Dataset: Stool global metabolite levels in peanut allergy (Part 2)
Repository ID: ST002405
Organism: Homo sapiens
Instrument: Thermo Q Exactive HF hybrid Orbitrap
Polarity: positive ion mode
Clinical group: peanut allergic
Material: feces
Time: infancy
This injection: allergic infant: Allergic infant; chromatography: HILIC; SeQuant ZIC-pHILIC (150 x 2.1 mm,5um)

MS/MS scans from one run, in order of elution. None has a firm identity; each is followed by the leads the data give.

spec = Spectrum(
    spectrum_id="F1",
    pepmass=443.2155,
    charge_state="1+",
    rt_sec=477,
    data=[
    (56.050, 0.05, "C3H6N+"),
    (70.066, 0.25, "C4H8N+"),
    (74.061, 0.15, "C3H8NO+"),
    (116.071, 0.29, "C5H10NO2+"),
    (199.107, 0.04, "C9H15N2O3+"),
    (217.118, 1.00, "C9H17N2O4+")
]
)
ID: Likely formula C19H30N4O8 ([M+H]+, ion C19H31N4O8+).

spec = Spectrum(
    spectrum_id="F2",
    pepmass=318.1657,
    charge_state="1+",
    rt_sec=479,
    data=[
    (69.071, 0.08, "C5H9+"),
    (70.066, 0.37, "C4H8N+"),
    (74.061, 0.05, "C3H8NO+"),
    (85.029, 0.11, "C4H5O2+"),
    (86.097, 0.51, "C5H12N+"),
    (132.102, 1.00, "C6H14NO2+ (C7H10N2O4 lost)"),
    (157.086, 0.05, "C8H13O3+ (C5H11N3O3 lost)"),
    (171.113, 0.08, "C8H15N2O2+ (C5H9NO4 lost)"),
    (175.096, 0.04),
    (199.108, 0.11, "C9H15N2O3+ (C4H9NO3 lost)"),
    (217.118, 0.20, "C9H17N2O4+ (C4H7NO2 lost)"),
    (300.156, 0.04, "C13H22N3O5+ (H2O lost)"),
    (318.163, 0.21, "C13H24N3O6+ (precursor)")
]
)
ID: Likely formula C13H23N3O6 ([M+H]+, ion C13H24N3O6+). This spectrum alone may not be enough to confirm it.

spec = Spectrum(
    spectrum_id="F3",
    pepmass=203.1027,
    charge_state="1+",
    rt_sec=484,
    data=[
    (60.045, 0.33, "C2H6NO+ (C6H9NO3 lost)"),
    (70.066, 0.43, "C4H8N+ (C4H7NO4 lost)"),
    (116.071, 1.00, "C5H10NO2+ (C3H5NO2 lost)"),
    (157.098, 0.04, "C7H13N2O2+ (CH2O2 lost)"),
    (185.092, 0.10, "C8H13N2O3+ (H2O lost)"),
    (203.103, 0.45, "C8H15N2O4+ (precursor)")
]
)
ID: [M+H]+ of C8H14N2O4; probably Ser-Pro, NC(CO)C(=O)N1CCCC1C(=O)O or a near isomer.
Possible structures for C8H14N2O4 [M+H]+ (probability): Ser-Pro, NC(CO)C(=O)N1CCCC1C(=O)O 71% | something else 29%

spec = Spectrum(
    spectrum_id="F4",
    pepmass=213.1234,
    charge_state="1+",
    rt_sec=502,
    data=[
    (70.066, 1.00, "C4H8N+ (C6H9NO3 lost)"),
    (116.071, 0.19, "C5H10NO2+ (C5H7NO lost)"),
    (213.123, 0.68, "C10H17N2O3+ (precursor)")
]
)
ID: Tentatively Pro-Pro, O=C(O)C1CCCN1C(=O)C1CCCN1 or a related isomer (C10H16N2O3, [M+H]+). Likely class: Carboxylic acids and derivatives.
Possible structures for C10H16N2O3 [M+H]+ (probability): Pro-Pro, O=C(O)C1CCCN1C(=O)C1CCCN1 68% | something else 32%

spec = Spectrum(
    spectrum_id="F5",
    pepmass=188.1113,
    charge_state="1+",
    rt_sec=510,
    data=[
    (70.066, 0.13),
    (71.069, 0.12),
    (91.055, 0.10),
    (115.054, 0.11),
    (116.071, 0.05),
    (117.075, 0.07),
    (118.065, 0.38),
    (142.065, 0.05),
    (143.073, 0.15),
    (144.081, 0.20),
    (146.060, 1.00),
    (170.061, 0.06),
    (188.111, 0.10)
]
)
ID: The ion is C8H15N2O3+. The selected precursor is its M+1 isotope peak. The spectrum may be mixed.

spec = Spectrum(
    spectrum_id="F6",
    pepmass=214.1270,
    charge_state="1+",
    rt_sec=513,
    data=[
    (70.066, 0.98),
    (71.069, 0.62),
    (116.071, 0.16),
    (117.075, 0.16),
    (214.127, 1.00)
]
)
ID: Likely formula C10H16N2O3 ([M+H]+, ion C10H17N2O3+). Likely class: Carboxylic acids and derivatives. The selected precursor is its M+1 isotope peak.

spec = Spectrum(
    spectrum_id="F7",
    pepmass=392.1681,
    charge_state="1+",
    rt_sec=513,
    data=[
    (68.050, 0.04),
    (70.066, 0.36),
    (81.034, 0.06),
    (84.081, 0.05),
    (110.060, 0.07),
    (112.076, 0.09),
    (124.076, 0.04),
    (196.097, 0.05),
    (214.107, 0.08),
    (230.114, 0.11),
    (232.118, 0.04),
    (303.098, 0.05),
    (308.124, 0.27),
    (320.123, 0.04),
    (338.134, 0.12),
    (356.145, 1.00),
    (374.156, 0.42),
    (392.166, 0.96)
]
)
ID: Small ions: 112.076 C6H10NO+, 110.060 C6H8NO+, 81.034 C5H5O+, 70.066 C4H8N+. Candidate ion formulas, none certain: C15H26N3O9+ (93% of fragment height).

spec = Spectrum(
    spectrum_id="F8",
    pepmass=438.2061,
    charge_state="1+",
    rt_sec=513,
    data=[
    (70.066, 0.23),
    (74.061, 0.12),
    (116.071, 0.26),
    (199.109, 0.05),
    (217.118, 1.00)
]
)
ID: Small ions: 116.071 C5H10NO2+, 74.061 C3H8NO+, 70.066 C4H8N+. Candidate ion formulas, none certain: C21H32N3O5S+ (84% of fragment height).

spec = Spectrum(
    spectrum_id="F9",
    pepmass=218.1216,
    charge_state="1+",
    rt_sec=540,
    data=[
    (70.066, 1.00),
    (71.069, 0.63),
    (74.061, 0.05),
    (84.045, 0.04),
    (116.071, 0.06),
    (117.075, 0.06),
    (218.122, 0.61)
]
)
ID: Likely formula C9H16N2O4 ([M+H]+, ion C9H17N2O4+). The selected precursor is its M+1 isotope peak.

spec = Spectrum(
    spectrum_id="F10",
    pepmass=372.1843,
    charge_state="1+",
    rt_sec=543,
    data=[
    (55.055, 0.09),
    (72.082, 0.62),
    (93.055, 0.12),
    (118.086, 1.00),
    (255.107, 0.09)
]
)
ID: Candidate ion formulas, none certain: C18H30NO5S+ (91% of fragment height). If C18H30NO5S+: peaks explained: 118.086 C5H12NO2+, 93.055 C3H9O3+, 72.082 C4H10N+, 55.055 C4H7+.

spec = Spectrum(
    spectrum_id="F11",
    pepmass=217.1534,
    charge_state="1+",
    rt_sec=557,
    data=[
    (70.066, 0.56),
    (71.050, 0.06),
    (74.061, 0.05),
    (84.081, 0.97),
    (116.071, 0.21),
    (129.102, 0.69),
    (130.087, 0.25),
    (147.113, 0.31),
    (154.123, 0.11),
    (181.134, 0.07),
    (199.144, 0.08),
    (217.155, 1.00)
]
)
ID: Small ions: 147.113 C6H15N2O2+, 130.087 C6H12NO2+, 129.102 C6H13N2O+, 116.071 C5H10NO2+, 84.081 C5H10N+, 74.061 C3H8NO+. The spectrum may be mixed.

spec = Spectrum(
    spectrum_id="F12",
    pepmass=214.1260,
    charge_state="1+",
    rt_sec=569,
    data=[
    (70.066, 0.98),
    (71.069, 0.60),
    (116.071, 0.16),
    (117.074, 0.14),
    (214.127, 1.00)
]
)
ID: Small ions: 70.066 C4H8N+.

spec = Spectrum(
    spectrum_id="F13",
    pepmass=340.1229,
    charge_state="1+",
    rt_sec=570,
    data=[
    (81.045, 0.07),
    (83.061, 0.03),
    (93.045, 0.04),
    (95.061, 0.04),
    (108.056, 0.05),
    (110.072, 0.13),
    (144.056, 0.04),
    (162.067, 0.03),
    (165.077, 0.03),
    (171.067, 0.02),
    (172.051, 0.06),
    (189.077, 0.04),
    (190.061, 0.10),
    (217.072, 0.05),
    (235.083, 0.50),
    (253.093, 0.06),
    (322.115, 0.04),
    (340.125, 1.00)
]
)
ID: Small ions: 144.056 C8H6N3+, 110.072 C5H8N3+, 108.056 C5H6N3+, 95.061 C5H7N2+, 93.045 C5H5N2+, 83.061 C4H7N2+, 81.045 C4H5N2+.

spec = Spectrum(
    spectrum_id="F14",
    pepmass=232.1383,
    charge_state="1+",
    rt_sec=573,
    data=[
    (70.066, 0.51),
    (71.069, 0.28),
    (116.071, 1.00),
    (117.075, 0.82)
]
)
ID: The ion is C10H19N2O4+. The selected precursor is its M+1 isotope peak.

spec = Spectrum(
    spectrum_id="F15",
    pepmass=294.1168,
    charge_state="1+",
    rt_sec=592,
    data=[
    (60.045, 0.11, "C2H6NO+"),
    (68.050, 0.06, "C4H6N+"),
    (69.034, 0.10, "C4H5O+"),
    (79.055, 0.03, "C6H7+"),
    (80.050, 0.04, "C5H6N+"),
    (81.034, 0.09, "C5H5O+"),
    (84.045, 0.04, "C4H6NO+"),
    (85.029, 0.04, "C4H5O2+"),
    (98.061, 0.03, "C5H8NO+ (C6H12O7 lost)"),
    (99.045, 0.03, "C5H7O2+ (C6H13NO6 lost)"),
    (109.029, 0.03, "C6H5O2+ (C5H15NO6 lost)"),
    (110.061, 0.03, "C6H8NO+ (C5H12O7 lost)"),
    (148.061, 0.03, "C5H10NO4+ (C6H10O4 lost)"),
    (153.055, 0.09, "C8H9O3+ (C3H11NO5 lost)"),
    (181.050, 0.05, "C9H9O4+ (C2H11NO4 lost)"),
    (188.092, 0.07, "C8H14NO4+ (C3H6O4 lost)"),
    (230.102, 0.07, "C10H16NO5+ (CH2O2 + H2O lost)"),
    (234.098, 0.08, "C9H16NO6+ (C2H4O2 lost)"),
    (252.108, 0.17, "C9H18NO7+ (C2H2O lost)"),
    (258.097, 0.03, "C11H16NO6+ (2 H2O lost)"),
    (276.108, 0.46, "C11H18NO7+ (H2O lost)"),
    (294.118, 1.00, "C11H20NO8+ (precursor)")
]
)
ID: Ion formula probably C11H20NO8+.

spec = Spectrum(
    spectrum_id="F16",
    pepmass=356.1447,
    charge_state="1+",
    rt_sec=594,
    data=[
    (70.066, 0.31, "C4H8N+"),
    (84.045, 0.25, "C4H6NO+"),
    (116.071, 1.00, "C5H10NO2+"),
    (195.076, 0.04, "C9H11N2O3+ (C6H11NO4 lost)"),
    (213.087, 0.05, "C9H13N2O4+ (C6H9NO3 lost)"),
    (241.082, 0.07, "C10H13N2O5+ (C5H9NO2 lost)"),
    (356.145, 0.07, "C15H22N3O7+ (precursor)")
]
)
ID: Likely formula C15H21N3O7 ([M+H]+, ion C15H22N3O7+).
Possible structures (probability): Glu-Glu-Pro, NC(CCC(=O)O)C(=O)NC(CCC(=O)O)C(=O)N1CCCC1C(=O)O as [M+H-H2O]+ 18% | O=C(O)CCC(NC(=O)C1CCC(=O)N1)C(=O)N1CCCC1C(=O)O as [M+H]+ (in silico) 13% | something else 69%

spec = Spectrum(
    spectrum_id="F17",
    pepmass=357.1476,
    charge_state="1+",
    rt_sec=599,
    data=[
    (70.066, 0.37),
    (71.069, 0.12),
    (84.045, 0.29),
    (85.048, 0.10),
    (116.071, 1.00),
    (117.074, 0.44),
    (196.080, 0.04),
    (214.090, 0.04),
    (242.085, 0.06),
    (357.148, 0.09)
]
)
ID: Ion formula probably C15H22N3O7+. The selected precursor is its M+1 isotope peak.

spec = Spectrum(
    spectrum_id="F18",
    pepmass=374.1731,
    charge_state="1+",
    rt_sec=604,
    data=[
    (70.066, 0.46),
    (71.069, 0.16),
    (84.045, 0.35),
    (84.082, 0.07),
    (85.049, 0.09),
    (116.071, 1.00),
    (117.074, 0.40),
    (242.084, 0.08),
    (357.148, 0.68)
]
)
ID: Small ions: 116.071 C5H10NO2+, 84.045 C4H6NO+, 70.066 C4H8N+. Candidate ion formulas, none certain: C16H28N3O5S+ (60% of fragment height).

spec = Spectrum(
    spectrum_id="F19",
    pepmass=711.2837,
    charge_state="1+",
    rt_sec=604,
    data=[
    (70.066, 0.57, "C4H8N+"),
    (84.045, 0.31, "C4H6NO+"),
    (116.071, 1.00, "C5H10NO2+"),
    (241.082, 0.08, "C10H13N2O5+"),
    (356.145, 0.54),
    (471.208, 0.04),
    (711.283, 0.26, "C30H43N6O14+ (precursor)")
]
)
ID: Ion formula probably C30H43N6O14+.

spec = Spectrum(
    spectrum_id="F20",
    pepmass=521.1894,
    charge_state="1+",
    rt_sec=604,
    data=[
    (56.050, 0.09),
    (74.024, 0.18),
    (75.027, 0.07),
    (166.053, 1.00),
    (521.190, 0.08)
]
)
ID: Small ions: 74.024 C2H4NO2+. Candidate ion formulas, none certain: C32H29N2O3S+ (85% of fragment height).

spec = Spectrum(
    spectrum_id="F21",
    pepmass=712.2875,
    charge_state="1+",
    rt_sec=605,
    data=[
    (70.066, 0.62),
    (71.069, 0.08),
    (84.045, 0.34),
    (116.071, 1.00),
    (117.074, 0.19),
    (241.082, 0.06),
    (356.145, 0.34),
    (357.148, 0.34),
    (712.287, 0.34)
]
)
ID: Ion formula probably C30H43N6O14+. The selected precursor is its M+1 isotope peak.

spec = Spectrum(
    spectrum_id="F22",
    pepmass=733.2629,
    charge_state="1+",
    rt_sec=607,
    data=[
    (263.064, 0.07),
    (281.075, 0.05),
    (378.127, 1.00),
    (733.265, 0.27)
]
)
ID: Candidate ion formulas, none certain: C29H46N2NaO18+ (100% of fragment height).
